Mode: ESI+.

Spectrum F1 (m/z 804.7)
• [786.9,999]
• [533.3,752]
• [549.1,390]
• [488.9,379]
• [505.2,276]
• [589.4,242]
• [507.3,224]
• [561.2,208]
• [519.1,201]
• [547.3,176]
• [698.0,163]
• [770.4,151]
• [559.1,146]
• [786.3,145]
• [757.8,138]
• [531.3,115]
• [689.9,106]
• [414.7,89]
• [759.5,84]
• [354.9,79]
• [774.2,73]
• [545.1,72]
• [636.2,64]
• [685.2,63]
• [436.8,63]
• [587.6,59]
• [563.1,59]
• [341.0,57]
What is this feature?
Best ion formula, uncertain: C50H94NO6+. This scan alone may not settle the call. tR 56.4 min.

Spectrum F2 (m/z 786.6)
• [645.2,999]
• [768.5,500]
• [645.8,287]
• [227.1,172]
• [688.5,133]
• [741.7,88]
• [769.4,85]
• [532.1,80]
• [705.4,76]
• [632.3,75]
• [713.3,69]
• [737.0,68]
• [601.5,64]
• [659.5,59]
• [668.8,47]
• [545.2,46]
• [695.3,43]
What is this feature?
Best ion formula, uncertain: C44H85NO8P+. tR 42.3 min.

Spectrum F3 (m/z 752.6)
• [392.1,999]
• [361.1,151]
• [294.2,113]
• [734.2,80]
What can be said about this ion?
Best ion formula, uncertain: C43H79NO7P+. tR 28.0 min.

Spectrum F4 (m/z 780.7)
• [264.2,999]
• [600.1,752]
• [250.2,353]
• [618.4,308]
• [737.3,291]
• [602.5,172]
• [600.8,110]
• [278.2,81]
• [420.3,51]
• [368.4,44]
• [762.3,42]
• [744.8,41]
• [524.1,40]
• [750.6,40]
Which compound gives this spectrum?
Best ion formula, uncertain: C47H90NO7+. This scan alone may not settle the call. tR 38.8 min.

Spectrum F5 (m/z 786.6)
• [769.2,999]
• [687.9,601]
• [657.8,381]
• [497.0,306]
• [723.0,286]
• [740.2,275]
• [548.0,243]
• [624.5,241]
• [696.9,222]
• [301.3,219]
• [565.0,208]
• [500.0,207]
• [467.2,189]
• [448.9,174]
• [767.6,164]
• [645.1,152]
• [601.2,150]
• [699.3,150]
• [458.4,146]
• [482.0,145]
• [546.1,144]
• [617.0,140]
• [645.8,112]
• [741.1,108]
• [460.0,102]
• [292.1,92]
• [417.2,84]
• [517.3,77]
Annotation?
Best ion formula, uncertain: C44H85NO8P+. This scan alone may not settle the call. tR 43.2 min.

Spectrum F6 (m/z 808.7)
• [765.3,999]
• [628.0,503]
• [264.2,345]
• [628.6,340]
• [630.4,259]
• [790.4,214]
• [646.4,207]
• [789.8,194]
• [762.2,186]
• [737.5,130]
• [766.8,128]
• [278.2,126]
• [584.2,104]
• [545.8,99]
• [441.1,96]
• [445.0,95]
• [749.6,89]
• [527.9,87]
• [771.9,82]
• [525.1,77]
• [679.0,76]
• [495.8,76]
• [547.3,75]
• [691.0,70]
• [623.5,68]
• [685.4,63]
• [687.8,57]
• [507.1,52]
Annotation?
Best ion formula, uncertain: C49H94NO7+. This scan alone may not settle the call. tR 45.2 min.

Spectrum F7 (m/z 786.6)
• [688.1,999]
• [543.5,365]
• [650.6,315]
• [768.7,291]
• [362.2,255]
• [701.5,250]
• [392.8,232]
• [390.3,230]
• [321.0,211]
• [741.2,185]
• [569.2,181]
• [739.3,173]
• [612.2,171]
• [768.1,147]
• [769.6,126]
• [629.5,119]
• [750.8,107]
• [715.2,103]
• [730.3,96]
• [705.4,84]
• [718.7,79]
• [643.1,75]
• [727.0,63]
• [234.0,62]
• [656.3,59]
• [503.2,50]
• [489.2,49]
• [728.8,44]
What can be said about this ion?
Best ion formula, uncertain: C44H85NO8P+. tR 52.9 min.

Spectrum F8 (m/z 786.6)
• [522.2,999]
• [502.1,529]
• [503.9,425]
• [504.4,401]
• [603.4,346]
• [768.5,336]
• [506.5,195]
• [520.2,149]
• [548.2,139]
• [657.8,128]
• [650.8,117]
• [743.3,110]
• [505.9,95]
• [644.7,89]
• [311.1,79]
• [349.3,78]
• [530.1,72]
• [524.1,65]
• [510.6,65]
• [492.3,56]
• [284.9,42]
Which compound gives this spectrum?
Best ion formula, uncertain: C44H85NO8P+. tR 27.6 min.

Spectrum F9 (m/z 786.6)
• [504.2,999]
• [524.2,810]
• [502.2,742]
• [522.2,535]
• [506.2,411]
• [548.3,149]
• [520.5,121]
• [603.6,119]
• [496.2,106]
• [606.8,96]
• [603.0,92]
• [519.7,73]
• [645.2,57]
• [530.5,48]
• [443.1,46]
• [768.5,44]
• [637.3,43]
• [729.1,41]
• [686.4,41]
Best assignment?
Best ion formula, uncertain: C44H85NO8P+. tR 26.9 min.

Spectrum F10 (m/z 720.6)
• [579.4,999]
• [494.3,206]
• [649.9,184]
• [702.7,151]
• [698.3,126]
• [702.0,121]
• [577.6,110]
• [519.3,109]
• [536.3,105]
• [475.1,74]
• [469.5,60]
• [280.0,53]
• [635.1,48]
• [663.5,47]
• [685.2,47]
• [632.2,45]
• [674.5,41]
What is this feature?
[M+NH4]+ of C39H75O8P; a weak lead is 1-palmitoyl-2-oleoyl-glycero-3-phosphoethanol, CCCCCCCCC=CCCCCCCCC(=O)OC(COC(=O)CCCCCCCCCCCCCCC)COP(=O)(O)OCC or something close to it. This scan alone may not settle the call. Estimated probability 0.68. tR 29.7 min.

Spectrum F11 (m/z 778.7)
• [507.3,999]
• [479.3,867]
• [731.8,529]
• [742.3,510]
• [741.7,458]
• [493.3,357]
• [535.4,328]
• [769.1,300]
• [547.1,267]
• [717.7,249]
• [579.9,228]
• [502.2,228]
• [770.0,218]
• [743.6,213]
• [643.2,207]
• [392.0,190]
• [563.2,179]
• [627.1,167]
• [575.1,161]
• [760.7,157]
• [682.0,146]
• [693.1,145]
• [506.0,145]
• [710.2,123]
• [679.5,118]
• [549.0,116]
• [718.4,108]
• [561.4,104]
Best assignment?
Best ion formula, uncertain: C48H92NO6+. This scan alone may not settle the call. tR 54.4 min.

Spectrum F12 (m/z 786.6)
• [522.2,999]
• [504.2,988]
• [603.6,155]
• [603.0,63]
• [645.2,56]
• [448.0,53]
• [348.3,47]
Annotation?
Best ion formula, uncertain: C44H85NO8P+. This scan alone may not settle the call. tR 24.6 min.

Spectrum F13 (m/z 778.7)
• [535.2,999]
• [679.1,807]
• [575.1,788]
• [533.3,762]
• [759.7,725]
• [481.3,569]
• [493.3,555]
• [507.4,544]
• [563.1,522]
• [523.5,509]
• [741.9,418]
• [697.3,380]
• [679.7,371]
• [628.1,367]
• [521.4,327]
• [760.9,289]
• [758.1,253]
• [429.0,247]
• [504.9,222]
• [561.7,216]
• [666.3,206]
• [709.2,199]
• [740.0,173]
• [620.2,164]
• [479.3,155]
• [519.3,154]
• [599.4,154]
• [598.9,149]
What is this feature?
Best ion formula, uncertain: C48H92NO6+. tR 55.6 min.

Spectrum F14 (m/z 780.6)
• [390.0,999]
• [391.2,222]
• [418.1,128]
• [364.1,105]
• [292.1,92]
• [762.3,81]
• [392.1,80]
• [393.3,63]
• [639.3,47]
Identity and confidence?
Best ion formula, uncertain: C45H83NO7P+. This scan alone may not settle the call. tR 30.5 min.

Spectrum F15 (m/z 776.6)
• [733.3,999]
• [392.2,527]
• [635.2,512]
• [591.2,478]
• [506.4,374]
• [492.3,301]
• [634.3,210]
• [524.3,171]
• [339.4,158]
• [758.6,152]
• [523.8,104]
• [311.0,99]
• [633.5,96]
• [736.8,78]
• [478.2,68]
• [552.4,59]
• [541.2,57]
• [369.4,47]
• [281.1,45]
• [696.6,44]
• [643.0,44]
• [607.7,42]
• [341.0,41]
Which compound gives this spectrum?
Best ion formula, uncertain: C43H87NO8P+. This scan alone may not settle the call. tR 31.4 min.

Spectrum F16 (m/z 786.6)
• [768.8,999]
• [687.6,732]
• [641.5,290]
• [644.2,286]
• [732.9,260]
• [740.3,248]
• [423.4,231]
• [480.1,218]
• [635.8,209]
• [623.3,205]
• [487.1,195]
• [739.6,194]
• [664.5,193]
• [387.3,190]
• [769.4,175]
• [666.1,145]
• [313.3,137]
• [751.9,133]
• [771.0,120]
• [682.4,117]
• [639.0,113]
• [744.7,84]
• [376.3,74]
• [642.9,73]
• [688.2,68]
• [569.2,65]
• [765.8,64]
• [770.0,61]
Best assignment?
Best ion formula, uncertain: C44H85NO8P+. tR 50.1 min.

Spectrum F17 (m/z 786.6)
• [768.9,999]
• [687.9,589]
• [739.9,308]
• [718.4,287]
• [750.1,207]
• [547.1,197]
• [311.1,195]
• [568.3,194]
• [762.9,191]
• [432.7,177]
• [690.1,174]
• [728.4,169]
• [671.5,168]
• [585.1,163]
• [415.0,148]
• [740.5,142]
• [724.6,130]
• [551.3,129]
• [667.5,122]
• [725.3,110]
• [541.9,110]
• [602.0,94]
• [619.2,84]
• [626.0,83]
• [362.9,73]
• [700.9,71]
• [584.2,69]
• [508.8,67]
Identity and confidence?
Best ion formula, uncertain: C44H85NO8P+. tR 50.8 min.

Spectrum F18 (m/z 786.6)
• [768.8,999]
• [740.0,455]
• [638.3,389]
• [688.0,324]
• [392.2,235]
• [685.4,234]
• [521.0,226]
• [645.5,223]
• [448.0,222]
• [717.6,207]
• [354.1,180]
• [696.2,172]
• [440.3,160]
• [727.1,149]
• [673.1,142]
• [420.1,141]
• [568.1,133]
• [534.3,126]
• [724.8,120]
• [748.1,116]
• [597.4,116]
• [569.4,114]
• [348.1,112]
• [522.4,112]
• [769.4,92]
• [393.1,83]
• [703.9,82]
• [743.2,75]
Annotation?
Best ion formula, uncertain: C44H85NO8P+. tR 48.0 min.

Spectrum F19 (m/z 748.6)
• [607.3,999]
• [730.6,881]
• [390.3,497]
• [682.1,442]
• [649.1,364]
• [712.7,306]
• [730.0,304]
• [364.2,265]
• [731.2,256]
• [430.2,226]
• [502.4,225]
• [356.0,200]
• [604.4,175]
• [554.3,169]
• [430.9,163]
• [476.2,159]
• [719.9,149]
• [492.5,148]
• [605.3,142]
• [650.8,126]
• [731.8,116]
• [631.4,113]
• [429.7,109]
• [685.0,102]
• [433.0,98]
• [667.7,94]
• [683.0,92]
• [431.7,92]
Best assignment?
Best ion formula, uncertain: C42H87NO7P+. tR 35.1 min.

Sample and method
Sample origin: Homo sapiens
Preparation in this study: Lipid extraction from cultured fibroblasts; lipidomics by LC-MS.
Treatment: mock infection
Material: fibroblast cells
Project: MetaboLights MTBLS652 - GNPS Infection-Induced Peroxisome Biogenesis Is a Metabolic Strategy for Herpesvirus Replication
Tags: GNPS Metabolomics MetaboLights
Accession: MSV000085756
